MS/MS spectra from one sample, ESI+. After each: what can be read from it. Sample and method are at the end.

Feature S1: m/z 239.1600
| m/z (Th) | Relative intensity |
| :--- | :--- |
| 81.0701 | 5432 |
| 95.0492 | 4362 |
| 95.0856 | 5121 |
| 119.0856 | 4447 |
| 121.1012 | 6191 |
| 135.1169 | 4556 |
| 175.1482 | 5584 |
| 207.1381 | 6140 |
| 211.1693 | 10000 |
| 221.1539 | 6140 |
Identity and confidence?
Unknown. RT 563 s.

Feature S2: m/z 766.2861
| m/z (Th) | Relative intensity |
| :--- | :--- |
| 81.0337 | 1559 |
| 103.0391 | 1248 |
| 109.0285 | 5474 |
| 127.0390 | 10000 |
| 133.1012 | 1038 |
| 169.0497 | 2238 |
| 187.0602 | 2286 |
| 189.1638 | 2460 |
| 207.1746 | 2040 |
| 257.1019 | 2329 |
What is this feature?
Small ions: 133.1012 C10H13+, 103.0391 C4H7O3+, 81.0337 C5H5O+. RT 602 s.

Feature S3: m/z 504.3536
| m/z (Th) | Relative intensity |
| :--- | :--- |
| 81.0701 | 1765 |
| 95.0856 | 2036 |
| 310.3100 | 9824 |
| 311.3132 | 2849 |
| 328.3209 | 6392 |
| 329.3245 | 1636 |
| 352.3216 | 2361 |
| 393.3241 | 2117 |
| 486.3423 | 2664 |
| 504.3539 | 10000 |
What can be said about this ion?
Formula candidates: C26H50NO8+, score 0.88. The first would be C26H49NO8 as [M+H]+. If C26H50NO8+: assigned ions: 486.3423 C26H48NO7+, 352.3216 C22H42NO2+, 328.3209 C20H42NO2+, 310.3100 C20H40NO+, 95.0856 C7H11+, 81.0701 C6H9+. Precursor loses H2O to 486.3423, C6H8O6 to 328.3209. RT 576 s.

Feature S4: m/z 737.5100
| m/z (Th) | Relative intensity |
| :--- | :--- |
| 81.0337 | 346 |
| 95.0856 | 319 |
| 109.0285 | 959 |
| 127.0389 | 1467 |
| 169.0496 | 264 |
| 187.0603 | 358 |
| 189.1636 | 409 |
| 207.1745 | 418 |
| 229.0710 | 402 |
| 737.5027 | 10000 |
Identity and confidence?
Formula candidates: C42H74O8P+, score 0.34. Small ions: 95.0856 C7H11+, 81.0337 C5H5O+. RT 587 s.

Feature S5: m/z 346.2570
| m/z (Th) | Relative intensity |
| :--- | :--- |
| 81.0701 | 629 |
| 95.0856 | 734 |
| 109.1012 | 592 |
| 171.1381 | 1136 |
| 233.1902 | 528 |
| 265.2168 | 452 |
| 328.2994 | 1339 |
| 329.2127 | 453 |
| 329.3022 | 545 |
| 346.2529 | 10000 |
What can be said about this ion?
Small ions: 109.1012 C8H13+, 95.0856 C7H11+, 81.0701 C6H9+. RT 593 s.

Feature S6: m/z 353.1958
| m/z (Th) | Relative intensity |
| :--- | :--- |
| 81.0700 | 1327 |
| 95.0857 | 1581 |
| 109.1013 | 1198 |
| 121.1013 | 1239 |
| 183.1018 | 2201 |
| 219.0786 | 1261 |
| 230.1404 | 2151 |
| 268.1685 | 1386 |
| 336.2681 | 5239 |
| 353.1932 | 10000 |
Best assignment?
Small ions: 121.1013 C9H13+, 109.1013 C8H13+, 95.0857 C7H11+, 81.0700 C6H9+. RT 582 s.

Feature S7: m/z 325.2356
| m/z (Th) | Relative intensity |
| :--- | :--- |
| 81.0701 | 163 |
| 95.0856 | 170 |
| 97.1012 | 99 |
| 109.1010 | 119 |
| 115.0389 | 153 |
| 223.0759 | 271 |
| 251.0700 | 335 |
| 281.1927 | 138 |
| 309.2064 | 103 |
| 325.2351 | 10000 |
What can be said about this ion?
Small ions: 115.0389 C5H7O3+, 109.1010 C8H13+, 97.1012 C7H13+, 95.0856 C7H11+, 81.0701 C6H9+. RT 614 s.

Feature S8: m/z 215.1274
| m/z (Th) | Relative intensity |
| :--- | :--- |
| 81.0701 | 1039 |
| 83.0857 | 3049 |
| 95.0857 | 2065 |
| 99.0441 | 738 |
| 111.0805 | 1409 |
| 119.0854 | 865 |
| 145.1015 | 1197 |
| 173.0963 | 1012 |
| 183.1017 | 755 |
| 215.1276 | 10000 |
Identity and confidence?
Tentative composition C11H19O4+. RT 603 s.
Peak assignments: 215.1276: C11H19O4+ precursor; 183.1017: C10H15O3+ (loss of CH4O); 119.0854: C9H11+ (loss of C2H8O4); 111.0805: C7H11O+; 99.0441: C5H7O2+; 95.0857: C7H11+; 83.0857: C6H11+; 81.0701: C6H9+

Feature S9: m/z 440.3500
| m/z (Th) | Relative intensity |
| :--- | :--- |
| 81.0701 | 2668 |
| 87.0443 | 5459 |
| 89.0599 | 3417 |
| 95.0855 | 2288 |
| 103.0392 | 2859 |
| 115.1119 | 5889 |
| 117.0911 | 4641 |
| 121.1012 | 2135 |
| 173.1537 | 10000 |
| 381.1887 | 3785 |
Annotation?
Small ions: 121.1012 C9H13+, 103.0392 C4H7O3+, 95.0855 C7H11+, 89.0599 C4H9O2+, 87.0443 C4H7O2+, 81.0701 C6H9+. RT 601 s.

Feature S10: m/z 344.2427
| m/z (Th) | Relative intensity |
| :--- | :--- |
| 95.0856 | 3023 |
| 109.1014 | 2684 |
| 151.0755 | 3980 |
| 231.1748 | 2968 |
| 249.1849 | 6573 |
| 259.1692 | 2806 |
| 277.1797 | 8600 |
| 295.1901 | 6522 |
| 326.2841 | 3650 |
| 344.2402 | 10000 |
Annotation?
Formula candidates: C18H34NO5+, score 0.40. Small ions: 109.1014 C8H13+, 95.0856 C7H11+. RT 573 s.

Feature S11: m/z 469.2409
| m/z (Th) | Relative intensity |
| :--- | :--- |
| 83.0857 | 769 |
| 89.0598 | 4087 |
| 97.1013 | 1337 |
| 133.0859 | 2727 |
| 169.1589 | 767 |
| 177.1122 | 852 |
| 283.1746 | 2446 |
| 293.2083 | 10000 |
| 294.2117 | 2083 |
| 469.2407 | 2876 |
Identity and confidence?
Ion C22H38NaO9+, likely [M+Na]+ of C22H38O9; structure open. This scan alone may not settle the call. RT 560 s.
Peak assignments: 469.2407: C22H38NaO9+ precursor; 293.2083: C16H30NaO3+; 283.1746: C12H27O7+; 177.1122: C8H17O4+; 169.1589: C11H21O+; 133.0859: C6H13O3+; 97.1013: C7H13+; 89.0598: C4H9O2+; 83.0857: C6H11+

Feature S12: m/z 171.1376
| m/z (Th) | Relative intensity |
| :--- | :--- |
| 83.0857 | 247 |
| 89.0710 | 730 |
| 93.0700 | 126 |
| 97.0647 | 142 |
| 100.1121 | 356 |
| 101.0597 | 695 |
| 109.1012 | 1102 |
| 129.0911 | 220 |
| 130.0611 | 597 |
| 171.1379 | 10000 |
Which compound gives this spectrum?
Tentative composition C10H19O2+. RT 612 s.
Peak assignments: 171.1379: C10H19O2+ precursor; 129.0911: C7H13O2+ (loss of C3H6); 109.1012: C8H13+ (loss of C2H6O2); 101.0597: C5H9O2+ (loss of C5H10); 97.0647: C6H9O+ (loss of C4H10O); 93.0700: C7H9+ (loss of C3H10O2); 83.0857: C6H11+ (loss of C4H8O2)

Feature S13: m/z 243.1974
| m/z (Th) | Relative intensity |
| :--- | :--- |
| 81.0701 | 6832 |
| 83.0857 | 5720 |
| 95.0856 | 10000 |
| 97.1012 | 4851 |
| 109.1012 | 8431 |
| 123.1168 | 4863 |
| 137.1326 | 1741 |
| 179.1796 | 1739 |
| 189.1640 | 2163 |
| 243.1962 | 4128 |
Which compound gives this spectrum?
Ion C14H27O3+, likely [M+H]+ of C14H26O3; structure open. RT 579 s.
Peak assignments: 243.1962: C14H27O3+ precursor; 189.1640: C14H21+ (loss of 3 H2O); 179.1796: C13H23+ (loss of CH2O2 + H2O); 137.1326: C10H17+; 123.1168: C9H15+; 109.1012: C8H13+; 97.1012: C7H13+; 95.0856: C7H11+; 83.0857: C6H11+; 81.0701: C6H9+
Candidates for C14H26O3 [M+H]+, with the chance of each: 13-keto myristic acid, CC(=O)CCCCCCCCCCCC(=O)O (0.12); none of these (0.88)

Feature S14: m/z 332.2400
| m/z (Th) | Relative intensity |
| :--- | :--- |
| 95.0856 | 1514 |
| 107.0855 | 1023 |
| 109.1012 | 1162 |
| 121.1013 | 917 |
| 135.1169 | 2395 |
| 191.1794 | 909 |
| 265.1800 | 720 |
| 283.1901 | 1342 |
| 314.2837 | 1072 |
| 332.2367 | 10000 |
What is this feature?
Small ions: 135.1169 C10H15+, 121.1013 C9H13+, 109.1012 C8H13+, 107.0855 C8H11+, 95.0856 C7H11+. RT 579 s.

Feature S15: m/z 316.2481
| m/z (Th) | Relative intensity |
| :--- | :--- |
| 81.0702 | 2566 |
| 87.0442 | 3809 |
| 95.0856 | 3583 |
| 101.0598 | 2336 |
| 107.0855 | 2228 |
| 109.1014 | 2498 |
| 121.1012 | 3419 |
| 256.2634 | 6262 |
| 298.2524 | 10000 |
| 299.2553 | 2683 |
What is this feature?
Small ions: 109.1014 C8H13+, 107.0855 C8H11+, 95.0856 C7H11+, 87.0442 C4H7O2+, 81.0702 C6H9+. RT 565 s.

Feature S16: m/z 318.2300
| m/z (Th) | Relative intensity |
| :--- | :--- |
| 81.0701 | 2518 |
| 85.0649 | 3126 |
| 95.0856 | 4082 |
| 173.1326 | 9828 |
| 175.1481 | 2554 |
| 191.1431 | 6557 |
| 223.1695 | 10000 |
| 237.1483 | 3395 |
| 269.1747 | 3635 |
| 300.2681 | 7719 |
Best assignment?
Small ions: 95.0856 C7H11+, 81.0701 C6H9+. RT 587 s.

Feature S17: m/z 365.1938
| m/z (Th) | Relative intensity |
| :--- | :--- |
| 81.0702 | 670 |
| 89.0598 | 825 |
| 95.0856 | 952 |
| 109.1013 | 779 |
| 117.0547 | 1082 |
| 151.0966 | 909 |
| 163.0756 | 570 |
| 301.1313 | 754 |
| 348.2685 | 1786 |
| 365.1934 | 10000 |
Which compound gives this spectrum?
Tentative composition C18H30NaO6+. RT 572 s.
Peak assignments: 365.1934: C18H30NaO6+ precursor; 163.0756: C10H11O2+; 151.0966: C6H15O4+; 117.0547: C5H9O3+; 109.1013: C8H13+; 95.0856: C7H11+; 89.0598: C4H9O2+; 81.0702: C6H9+

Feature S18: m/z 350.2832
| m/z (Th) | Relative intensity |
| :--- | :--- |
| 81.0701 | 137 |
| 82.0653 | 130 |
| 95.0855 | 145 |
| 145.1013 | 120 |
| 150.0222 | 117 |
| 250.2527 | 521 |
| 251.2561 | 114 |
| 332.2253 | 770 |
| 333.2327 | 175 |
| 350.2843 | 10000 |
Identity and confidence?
Small ions: 145.1013 C11H13+, 95.0855 C7H11+, 82.0653 C5H8N+, 81.0701 C6H9+. RT 578 s.

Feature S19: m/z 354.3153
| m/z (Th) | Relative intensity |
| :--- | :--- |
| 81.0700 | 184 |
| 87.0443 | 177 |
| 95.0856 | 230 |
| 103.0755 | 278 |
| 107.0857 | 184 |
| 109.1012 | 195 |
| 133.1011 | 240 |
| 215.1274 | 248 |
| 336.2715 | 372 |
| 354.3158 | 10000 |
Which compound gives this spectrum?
Small ions: 133.1011 C10H13+, 109.1012 C8H13+, 107.0857 C8H11+, 95.0856 C7H11+, 87.0443 C4H7O2+, 81.0700 C6H9+. RT 586 s.

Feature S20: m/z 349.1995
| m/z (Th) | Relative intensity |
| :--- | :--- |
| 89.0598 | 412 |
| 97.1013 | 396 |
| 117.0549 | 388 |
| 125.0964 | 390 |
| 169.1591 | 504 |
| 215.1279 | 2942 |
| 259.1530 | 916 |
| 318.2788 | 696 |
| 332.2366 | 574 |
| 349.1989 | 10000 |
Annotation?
Tentative composition C20H29O5+. This scan alone may not settle the call. RT 563 s.
Peak assignments: 349.1989: C20H29O5+ precursor; 259.1530: C13H23O5+ (loss of C7H6); 215.1279: C11H19O4+; 169.1591: C11H21O+; 125.0964: C8H13O+; 117.0549: C5H9O3+; 97.1013: C7H13+

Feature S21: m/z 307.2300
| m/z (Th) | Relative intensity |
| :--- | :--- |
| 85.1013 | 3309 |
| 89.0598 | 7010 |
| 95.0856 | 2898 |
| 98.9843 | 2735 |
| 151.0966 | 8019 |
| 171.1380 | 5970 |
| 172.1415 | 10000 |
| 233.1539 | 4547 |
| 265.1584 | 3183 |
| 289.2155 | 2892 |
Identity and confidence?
Small ions: 95.0856 C7H11+, 89.0598 C4H9O2+, 85.1013 C6H13+. RT 612 s.

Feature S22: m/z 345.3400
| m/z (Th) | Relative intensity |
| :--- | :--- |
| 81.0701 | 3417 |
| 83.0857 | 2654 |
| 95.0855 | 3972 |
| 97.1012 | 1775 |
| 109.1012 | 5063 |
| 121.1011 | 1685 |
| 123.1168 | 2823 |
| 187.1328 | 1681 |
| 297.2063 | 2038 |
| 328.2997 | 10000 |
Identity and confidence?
Small ions: 123.1168 C9H15+, 121.1011 C9H13+, 109.1012 C8H13+, 97.1012 C7H13+, 95.0855 C7H11+, 83.0857 C6H11+, 81.0701 C6H9+. RT 610 s.

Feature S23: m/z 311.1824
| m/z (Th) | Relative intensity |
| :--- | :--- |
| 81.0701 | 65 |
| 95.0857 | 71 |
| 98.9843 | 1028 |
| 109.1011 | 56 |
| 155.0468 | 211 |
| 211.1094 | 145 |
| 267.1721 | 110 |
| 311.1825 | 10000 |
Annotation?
Small ions: 109.1011 C8H13+, 95.0857 C7H11+, 81.0701 C6H9+. RT 613 s.

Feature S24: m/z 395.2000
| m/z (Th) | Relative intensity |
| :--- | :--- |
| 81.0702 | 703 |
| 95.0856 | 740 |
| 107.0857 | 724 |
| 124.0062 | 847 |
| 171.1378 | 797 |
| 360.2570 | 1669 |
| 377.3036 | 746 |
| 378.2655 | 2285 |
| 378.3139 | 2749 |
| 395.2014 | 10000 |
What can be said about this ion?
Small ions: 107.0857 C8H11+, 95.0856 C7H11+, 81.0702 C6H9+. RT 594 s.

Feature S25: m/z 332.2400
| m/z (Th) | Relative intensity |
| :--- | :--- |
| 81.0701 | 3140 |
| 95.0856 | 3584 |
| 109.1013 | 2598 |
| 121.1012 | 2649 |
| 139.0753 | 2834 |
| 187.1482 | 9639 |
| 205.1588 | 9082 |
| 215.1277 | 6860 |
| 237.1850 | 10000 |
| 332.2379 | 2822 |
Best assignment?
Small ions: 121.1012 C9H13+, 109.1013 C8H13+, 95.0856 C7H11+, 81.0701 C6H9+. RT 601 s.

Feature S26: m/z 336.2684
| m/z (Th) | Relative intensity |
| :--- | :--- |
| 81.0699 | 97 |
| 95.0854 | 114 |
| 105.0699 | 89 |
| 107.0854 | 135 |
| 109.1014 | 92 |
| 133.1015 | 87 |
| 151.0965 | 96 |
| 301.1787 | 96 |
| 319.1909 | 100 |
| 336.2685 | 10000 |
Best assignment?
Tentative composition C24H34N+. RT 564 s.
Peak assignments: 336.2685: C24H34N+ precursor; 133.1015: C10H13+; 109.1014: C8H13+; 107.0854: C8H11+; 105.0699: C8H9+; 95.0854: C7H11+; 81.0699: C6H9+

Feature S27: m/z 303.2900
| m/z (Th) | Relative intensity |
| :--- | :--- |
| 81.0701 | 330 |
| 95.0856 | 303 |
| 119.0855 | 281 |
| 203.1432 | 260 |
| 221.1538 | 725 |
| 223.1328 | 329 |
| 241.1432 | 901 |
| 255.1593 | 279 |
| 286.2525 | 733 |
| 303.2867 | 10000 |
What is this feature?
Small ions: 95.0856 C7H11+, 81.0701 C6H9+. RT 584 s.

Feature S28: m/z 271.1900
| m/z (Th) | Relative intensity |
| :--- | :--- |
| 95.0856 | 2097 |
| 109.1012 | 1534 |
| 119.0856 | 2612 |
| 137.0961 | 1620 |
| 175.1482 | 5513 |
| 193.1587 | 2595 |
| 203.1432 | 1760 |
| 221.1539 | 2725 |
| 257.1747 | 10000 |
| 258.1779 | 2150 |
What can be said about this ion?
A weak lead: FA 14:2;O2 methyl ester, C15H26O4, [M+H]+. RT 598 s.
Peak assignments: 257.1747: C14H25O4+ (loss of CH2); 221.1539: C14H21O2+ (loss of CH6O2); 203.1432: C14H19O+ (loss of CH8O3); 193.1587: C13H21O+ (loss of C2H6O3); 175.1482: C13H19+ (loss of C2H8O4); 137.0961: C9H13O+; 119.0856: C9H11+; 109.1012: C8H13+; 95.0856: C7H11+

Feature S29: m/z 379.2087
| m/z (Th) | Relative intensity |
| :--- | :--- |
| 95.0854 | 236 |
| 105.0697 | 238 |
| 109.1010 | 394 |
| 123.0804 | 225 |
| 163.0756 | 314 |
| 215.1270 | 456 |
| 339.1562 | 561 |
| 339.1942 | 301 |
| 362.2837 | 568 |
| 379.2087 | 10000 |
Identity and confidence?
Small ions: 109.1010 C8H13+, 105.0697 C8H9+, 95.0854 C7H11+. RT 568 s.

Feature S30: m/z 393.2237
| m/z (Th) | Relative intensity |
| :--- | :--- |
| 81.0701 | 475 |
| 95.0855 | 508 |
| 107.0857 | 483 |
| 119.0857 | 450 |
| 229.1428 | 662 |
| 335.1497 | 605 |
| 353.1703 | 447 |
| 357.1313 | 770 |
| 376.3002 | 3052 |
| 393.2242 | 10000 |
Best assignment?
Small ions: 119.0857 C9H11+, 107.0857 C8H11+, 95.0855 C7H11+, 81.0701 C6H9+. RT 595 s.

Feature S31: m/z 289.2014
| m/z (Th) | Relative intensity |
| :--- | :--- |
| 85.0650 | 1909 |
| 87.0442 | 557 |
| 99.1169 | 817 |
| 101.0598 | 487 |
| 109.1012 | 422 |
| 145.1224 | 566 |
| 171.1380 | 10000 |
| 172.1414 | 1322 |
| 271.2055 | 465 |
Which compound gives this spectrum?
Formula candidates: C15H29O5+, score 0.39. Small ions: 99.1169 C7H15+, 87.0442 C4H7O2+, 85.0650 C5H9O+. RT 613 s.

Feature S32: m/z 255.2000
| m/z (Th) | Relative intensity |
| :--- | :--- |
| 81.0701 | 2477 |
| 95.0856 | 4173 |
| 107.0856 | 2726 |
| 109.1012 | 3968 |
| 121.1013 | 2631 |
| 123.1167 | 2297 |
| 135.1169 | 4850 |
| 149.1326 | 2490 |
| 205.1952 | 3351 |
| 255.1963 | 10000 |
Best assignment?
No confident match or formula. RT 600 s.

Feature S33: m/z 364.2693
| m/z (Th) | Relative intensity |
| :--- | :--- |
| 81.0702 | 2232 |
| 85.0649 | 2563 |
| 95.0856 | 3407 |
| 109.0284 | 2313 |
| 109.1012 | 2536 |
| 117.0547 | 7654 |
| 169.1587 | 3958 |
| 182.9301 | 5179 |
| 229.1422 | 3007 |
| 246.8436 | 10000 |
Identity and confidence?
Small ions: 117.0547 C5H9O3+, 109.1012 C8H13+, 95.0856 C7H11+, 81.0702 C6H9+. RT 584 s.

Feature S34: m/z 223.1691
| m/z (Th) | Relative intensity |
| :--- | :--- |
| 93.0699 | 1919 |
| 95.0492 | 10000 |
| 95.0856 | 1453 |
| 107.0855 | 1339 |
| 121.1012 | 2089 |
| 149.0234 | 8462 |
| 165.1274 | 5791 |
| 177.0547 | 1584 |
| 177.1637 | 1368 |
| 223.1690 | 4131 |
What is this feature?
Ion C14H23O2+, likely [M+H]+ of C14H22O2; structure open. RT 564 s.
Peak assignments: 223.1690: C14H23O2+ precursor; 177.1637: C13H21+ (loss of CH2O2); 165.1274: C11H17O+ (loss of C3H6O); 121.1012: C9H13+; 107.0855: C8H11+; 95.0856: C7H11+; 95.0492: C6H7O+; 93.0699: C7H9+

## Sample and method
Source given for the study: environmental samples
Instrument: Q Exactive
Preparation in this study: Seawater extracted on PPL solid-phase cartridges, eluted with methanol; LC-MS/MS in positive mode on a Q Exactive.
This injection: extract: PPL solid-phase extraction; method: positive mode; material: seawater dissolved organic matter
Dataset: Marine DOM Hawaii K-Bay Survey
Keywords: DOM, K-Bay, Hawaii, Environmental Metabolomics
